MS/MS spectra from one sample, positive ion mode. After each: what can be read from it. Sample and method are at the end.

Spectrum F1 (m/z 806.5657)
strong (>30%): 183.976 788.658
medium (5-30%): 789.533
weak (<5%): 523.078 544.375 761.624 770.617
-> Best ion formula, uncertain: C46H81NO8P+. Retention 17.7 min.

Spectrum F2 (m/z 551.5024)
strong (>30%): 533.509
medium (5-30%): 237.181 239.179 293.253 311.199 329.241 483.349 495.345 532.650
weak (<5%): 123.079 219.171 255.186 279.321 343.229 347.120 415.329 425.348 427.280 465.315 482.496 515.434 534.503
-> Best ion formula, uncertain: C35H67O4+. A better scan would help confirm this. Much of the strong signal is not assigned to this ion. Retention 17.6 min.

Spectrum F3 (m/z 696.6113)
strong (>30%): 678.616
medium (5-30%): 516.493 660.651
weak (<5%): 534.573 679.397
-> Reads as inorganic or metal-containing ion. Retention 18.1 min.

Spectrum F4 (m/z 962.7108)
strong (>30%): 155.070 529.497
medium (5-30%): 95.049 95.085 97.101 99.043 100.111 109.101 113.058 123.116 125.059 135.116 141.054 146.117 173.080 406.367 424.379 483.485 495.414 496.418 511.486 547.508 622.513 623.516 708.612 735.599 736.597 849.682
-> Fragments with one fitting formula: 135.116 C10H15+, 125.059 C7H9O2+, 123.116 C9H15+, 109.101 C8H13+, 100.111 C6H14N+, 97.101 C7H13+, 95.085 C7H11+. Retention 17.5 min.

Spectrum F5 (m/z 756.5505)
strong (>30%): 184.022 [C7H6NO5+]
medium (5-30%): 580.587 737.698 738.697
weak (<5%): 720.742
-> Ion C42H79NO8P+, likely [M+H]+ of C42H78NO8P; structure open. Class: Glycerophospholipids. A better scan would help confirm this. Retention 17.6 min.

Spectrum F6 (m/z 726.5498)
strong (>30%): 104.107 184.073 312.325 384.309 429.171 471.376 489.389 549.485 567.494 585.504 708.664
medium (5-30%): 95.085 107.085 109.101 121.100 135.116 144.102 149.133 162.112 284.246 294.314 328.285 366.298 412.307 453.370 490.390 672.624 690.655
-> Fragments with one fitting formula: 162.112 C7H16NO3+, 144.102 C7H14NO2+, 135.116 C10H15+, 121.100 C9H13+, 109.101 C8H13+, 107.085 C8H11+, 104.107 C5H14NO+, 95.085 C7H11+. Retention 17.7 min.

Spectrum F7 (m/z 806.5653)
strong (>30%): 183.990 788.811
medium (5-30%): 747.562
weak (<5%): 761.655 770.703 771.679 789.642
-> Best ion formula, uncertain: C46H81NO8P+. A better scan would help confirm this. Retention 18.2 min.

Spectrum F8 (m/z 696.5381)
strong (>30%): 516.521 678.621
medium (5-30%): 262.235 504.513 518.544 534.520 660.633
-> Reads as inorganic or metal-containing ion. Retention 17.9 min.

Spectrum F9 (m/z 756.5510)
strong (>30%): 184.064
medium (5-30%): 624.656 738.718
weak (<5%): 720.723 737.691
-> Best ion formula, uncertain: C42H79NO8P+. Class: Glycerophospholipids. Retention 18.1 min.

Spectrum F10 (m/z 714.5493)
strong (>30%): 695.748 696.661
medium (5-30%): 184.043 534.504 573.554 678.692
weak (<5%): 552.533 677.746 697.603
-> Best ion formula, uncertain: C40H76NO9+. This ion alone may not settle the call. Much of the strong signal is not assigned to this ion. Retention 17.6 min.

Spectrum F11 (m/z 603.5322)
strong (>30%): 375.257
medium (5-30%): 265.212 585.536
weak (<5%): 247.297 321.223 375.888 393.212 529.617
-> Best ion formula, uncertain: C39H71O4+. A better scan would help confirm this. Much of the strong signal is not assigned to this ion. Retention 18.1 min.

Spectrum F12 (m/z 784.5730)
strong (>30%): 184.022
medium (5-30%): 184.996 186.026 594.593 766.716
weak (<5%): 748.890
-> Best ion formula, uncertain: C44H81NO8P+. The selected precursor is its M+2 isotope peak. Retention 18.2 min.

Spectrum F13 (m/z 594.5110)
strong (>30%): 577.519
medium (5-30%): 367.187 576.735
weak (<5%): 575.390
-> Reads as inorganic or metal-containing ion. Retention 17.5 min.

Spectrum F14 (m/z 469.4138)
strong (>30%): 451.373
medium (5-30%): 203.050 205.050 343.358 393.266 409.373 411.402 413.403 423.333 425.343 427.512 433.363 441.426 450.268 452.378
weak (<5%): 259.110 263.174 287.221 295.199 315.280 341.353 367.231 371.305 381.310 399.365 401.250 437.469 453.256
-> The ion is C31H53N2O+. A better scan would help confirm this. Much of the strong signal is not assigned to this ion. Retention 18.1 min.

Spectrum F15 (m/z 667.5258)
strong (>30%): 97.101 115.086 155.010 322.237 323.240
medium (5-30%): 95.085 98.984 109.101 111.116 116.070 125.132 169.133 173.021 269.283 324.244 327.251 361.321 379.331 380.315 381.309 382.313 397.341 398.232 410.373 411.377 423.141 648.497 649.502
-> Best ion formula, uncertain: C36H76O8P+. Retention 17.5 min.

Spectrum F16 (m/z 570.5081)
strong (>30%): 262.252 [C18H32N+] 280.263 [C18H34NO+] 298.273 [C18H36NO2+] 534.487 [C34H64NO3+ loss of 2 H2O] 552.497 [C34H66NO4+ loss of H2O]
medium (5-30%): 95.085 [C7H11+] 109.101 [C8H13+] 119.085 [C9H11+] 121.101 [C9H13+] 133.101 [C10H13+] 135.117 [C10H15+] 245.226 [C18H29+] 250.253 [C17H32N+] 263.236 [C18H31O+] 268.263 [C17H34NO+] 272.258 [C16H34NO2+] 316.284 [C18H38NO3+] 516.476 [C34H62NO2+ loss of 3 H2O]
weak (<5%): 97.101 [C7H13+] 105.069 107.085 [C8H11+] 123.117 [C9H15+] 147.117 149.132 161.132 219.210 [C16H27+] 233.226 314.269
-> Ion C34H68NO5+, likely [M+H]+ of C34H67NO5; structure open. Retention 18.3 min.

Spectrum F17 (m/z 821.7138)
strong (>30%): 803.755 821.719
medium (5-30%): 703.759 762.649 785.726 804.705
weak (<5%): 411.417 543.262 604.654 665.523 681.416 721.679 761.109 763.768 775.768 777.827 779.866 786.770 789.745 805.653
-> Best ion formula, uncertain: C58H93O2+. This ion alone may not settle the call. Much of the strong signal is not assigned to this ion. Retention 18.1 min.

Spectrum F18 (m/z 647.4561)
strong (>30%): 339.267 535.333 [C34H48O3P+] 563.400 591.399
medium (5-30%): 100.112 283.205 345.160 [C20H26O3P+] 373.228 381.383 383.398 385.228 395.330 401.223 [C24H34O3P+] 479.270 [C30H40O3P+] 507.337 573.385 619.462 647.461 [precursor]
weak (<5%): 227.143 264.267 282.278 300.287 329.165 337.252 338.260 364.357 366.372 429.290
-> Best ion formula, uncertain: C42H64O3P+. Class: Benzene and substituted derivatives. Retention 18.1 min.
Ranked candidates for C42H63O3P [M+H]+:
  Irgafos 168, CC(C)(C)c1ccc(OP(Oc2ccc(C(C)(C)C)cc2C(C)(C)C)Oc2ccc(C(C)(C)C)cc2C(C)(C)C)c(C(C)(C)C)c1: 0.24
  tris(3,5-ditert-butylphenyl) phosphite, CC(C)(C)c1cc(OP(Oc2cc(C(C)(C)C)cc(C(C)(C)C)c2)Oc2cc(C(C)(C)C)cc(C(C)(C)C)c2)cc(C(C)(C)C)c1: 0.04
  none of these: 0.72

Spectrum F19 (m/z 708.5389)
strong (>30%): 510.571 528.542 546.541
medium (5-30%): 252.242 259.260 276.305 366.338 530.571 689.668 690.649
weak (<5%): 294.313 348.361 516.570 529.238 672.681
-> The ion is C41H74NO8+. A better scan would help confirm this. Much of the strong signal is not assigned to this ion. Retention 17.7 min.

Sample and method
Source given for the study: soil microbial community
Instrument: LTQ Orbitrap Velos Pro
Material: arid grassland soil
Method: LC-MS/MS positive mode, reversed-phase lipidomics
Time: 0 min after wet-up
Treatment: dry soil, no rewetting
Project: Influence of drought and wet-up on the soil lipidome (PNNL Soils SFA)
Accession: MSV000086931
